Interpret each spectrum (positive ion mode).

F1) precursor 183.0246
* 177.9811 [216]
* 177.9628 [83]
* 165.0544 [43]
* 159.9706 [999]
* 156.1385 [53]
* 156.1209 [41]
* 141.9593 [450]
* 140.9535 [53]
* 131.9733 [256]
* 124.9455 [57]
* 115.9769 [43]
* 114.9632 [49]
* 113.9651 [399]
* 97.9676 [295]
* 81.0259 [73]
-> Reads as inorganic or metal-containing ion. Eluted at 11.8 min.

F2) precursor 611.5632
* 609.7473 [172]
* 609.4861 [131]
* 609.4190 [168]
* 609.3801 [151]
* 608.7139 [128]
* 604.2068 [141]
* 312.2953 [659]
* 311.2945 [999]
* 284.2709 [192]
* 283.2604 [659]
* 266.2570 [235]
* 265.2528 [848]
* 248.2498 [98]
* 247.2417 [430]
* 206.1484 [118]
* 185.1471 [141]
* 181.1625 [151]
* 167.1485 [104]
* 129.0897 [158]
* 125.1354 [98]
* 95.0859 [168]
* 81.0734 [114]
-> Ion formula probably C38H75O5+. Eluted at 10.7 min.

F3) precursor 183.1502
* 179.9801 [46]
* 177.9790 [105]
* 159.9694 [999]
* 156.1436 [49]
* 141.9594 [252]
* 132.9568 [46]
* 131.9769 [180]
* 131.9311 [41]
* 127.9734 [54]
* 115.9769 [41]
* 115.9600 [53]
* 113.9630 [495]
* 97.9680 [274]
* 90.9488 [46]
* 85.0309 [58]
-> Reads as inorganic or metal-containing ion. Eluted at 11.7 min.

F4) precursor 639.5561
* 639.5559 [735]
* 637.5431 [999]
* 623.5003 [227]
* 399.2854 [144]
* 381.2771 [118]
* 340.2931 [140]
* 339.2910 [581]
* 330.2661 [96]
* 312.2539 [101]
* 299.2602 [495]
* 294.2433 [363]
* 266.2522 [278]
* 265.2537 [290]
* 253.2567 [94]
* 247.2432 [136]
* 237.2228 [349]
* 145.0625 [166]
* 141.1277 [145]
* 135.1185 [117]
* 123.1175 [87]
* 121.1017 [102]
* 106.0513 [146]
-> Composition C39H75O6+; not identified further. Eluted at 9.2 min.

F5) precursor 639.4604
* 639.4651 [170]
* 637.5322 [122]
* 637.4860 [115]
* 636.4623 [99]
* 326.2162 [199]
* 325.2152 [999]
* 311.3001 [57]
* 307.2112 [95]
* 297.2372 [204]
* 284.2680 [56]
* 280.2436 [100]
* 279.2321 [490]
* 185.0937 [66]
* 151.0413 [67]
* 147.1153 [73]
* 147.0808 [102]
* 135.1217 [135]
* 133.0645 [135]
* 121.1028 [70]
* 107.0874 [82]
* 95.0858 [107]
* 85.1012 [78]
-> Low-mass fragments fit 121.1028 C9H13+, 95.0858 C7H11+, 85.1012 C6H13+. No confident formula. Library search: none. Eluted at 8.7 min.

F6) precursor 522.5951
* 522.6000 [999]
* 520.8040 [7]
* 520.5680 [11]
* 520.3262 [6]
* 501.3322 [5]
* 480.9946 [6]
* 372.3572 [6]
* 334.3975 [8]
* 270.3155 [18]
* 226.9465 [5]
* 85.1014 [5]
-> Ion formula probably C36H76N+. This scan alone may not settle the call. Eluted at 10.9 min.

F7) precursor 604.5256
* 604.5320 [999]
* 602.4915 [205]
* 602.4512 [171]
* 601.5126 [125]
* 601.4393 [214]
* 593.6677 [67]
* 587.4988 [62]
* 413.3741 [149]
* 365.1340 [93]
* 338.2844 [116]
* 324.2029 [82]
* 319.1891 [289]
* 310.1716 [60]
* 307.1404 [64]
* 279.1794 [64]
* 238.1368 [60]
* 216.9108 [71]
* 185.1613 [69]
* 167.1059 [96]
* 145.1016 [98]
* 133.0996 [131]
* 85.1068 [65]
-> Composition C36H71NNaO4+; not identified further. Another ion of the same compound would help confirm this. Eluted at 8.9 min.

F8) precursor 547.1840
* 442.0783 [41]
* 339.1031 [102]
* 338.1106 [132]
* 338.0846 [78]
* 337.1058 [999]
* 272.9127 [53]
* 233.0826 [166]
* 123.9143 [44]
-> Ion formula probably C27H31O12+. Eluted at 12.2 min.

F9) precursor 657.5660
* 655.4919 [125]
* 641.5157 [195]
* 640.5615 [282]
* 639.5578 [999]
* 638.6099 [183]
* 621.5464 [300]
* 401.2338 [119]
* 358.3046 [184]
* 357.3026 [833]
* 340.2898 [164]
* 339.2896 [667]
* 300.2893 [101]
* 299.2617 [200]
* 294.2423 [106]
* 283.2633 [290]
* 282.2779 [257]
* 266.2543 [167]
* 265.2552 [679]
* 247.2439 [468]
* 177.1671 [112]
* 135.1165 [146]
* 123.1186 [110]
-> Ion formula probably C39H77O7+. Eluted at 9.2 min.
Peaks:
  639.5578 C39H75O6+ loss of H2O
  621.5464 C39H73O5+ loss of 2 H2O
  357.3026 C21H41O4+
  339.2896 C21H39O3+
  299.2617 C18H35O3+
  283.2633 C18H35O2+
  265.2552 C18H33O+
  247.2439 C18H31+
  135.1165 C10H15+
  123.1186 C9H15+

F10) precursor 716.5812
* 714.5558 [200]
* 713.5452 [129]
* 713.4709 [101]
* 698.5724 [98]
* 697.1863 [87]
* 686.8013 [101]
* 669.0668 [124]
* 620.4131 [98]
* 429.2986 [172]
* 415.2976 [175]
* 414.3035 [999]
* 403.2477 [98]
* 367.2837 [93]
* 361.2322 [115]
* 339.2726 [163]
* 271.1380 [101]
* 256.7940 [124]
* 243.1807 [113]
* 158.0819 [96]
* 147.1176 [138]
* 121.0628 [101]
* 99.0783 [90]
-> Ion formula probably C44H78NO6+. Eluted at 10.2 min.

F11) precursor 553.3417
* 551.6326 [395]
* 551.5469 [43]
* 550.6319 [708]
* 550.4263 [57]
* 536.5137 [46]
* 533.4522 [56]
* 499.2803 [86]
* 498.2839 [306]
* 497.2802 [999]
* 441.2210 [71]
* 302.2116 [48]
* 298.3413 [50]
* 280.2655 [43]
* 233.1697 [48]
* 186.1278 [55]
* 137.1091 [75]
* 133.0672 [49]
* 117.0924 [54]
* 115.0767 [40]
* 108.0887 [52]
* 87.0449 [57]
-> Mass differences fit C4H8 to 497.2802. Low-mass fragments fit 137.1091 C8H13N2+, 117.0924 C6H13O2+, 87.0449 C4H7O2+. No confident formula. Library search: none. Eluted at 9.0 min.

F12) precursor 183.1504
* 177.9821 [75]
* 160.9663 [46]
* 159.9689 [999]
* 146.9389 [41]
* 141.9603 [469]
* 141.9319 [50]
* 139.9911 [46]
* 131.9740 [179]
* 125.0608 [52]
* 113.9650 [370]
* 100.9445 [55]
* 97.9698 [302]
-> Ion formula probably C10H19N2O+. This spectrum alone may not be enough to confirm it. Much of the strong signal is not assigned to this ion. Eluted at 13.0 min.

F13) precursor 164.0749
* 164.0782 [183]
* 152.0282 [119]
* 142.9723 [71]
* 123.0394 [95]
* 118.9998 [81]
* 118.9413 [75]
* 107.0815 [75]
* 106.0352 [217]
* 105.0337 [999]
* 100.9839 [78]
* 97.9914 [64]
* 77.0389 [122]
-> No confident formula. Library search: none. Eluted at 11.9 min.

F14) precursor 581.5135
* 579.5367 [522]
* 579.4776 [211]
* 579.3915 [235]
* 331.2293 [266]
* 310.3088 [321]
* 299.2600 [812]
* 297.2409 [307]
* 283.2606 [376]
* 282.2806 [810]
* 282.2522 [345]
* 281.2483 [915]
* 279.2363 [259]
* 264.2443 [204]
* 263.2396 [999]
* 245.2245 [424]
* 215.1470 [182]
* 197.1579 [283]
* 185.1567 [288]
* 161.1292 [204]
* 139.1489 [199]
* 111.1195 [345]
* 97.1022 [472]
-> Ion formula probably C36H69O5+. Eluted at 9.3 min.

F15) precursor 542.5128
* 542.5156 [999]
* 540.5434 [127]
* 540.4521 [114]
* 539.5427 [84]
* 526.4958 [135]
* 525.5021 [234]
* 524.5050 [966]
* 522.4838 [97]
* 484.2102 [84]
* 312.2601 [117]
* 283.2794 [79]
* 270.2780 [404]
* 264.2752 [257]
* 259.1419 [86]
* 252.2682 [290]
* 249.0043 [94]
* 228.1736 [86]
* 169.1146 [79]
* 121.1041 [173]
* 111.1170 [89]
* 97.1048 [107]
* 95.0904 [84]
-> Likely formula C33H67NO4 ([M+H]+, ion C33H68NO4+). Eluted at 9.4 min.

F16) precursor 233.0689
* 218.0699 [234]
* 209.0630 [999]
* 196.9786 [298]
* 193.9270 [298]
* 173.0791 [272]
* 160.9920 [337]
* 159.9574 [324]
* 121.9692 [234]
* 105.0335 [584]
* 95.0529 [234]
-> Ion formula probably C13H10N2NaO+. Eluted at 12.9 min.

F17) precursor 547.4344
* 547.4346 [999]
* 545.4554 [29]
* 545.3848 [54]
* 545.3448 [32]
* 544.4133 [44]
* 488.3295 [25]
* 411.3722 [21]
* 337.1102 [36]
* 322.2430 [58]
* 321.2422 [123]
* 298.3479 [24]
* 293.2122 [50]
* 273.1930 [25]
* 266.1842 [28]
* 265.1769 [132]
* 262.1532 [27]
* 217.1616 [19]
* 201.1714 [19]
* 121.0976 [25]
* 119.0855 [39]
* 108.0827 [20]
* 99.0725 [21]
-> Ion formula probably C32H60NaO5+. Eluted at 8.8 min.

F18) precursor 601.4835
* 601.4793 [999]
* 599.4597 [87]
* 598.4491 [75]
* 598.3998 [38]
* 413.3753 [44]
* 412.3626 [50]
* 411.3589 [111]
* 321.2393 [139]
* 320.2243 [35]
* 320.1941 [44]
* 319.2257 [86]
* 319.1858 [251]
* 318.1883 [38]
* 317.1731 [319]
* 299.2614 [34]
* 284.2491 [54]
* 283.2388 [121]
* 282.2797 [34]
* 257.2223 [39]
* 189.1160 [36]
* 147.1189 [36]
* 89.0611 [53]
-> Ion formula probably C36H66NaO5+. Another ion of the same compound would help confirm this. Eluted at 9.3 min.

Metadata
MS platform: maXis
Study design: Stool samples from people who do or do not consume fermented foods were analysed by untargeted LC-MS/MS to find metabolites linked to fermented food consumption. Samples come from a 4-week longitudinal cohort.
Run type: blank
Title: Danone fermentation study
